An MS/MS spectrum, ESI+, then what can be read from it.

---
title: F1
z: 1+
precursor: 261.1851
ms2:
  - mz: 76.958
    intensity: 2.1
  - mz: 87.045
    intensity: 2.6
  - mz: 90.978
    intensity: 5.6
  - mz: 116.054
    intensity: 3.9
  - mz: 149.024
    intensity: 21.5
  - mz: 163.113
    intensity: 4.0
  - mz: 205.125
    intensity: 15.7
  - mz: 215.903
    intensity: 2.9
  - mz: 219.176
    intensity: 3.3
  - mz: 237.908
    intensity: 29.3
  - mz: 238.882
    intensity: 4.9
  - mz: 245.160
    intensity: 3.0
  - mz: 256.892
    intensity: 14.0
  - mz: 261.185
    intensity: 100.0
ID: Best ion formula, uncertain: C17H25O2+. This spectrum alone may not be enough to confirm it. Retention time: 0.2 min.

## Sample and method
Instrument: Q Exactive
Study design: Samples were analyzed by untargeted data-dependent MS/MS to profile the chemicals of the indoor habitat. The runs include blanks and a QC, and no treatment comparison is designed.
Run type: blank
Dataset: MS Human Habitat Group 4
Repository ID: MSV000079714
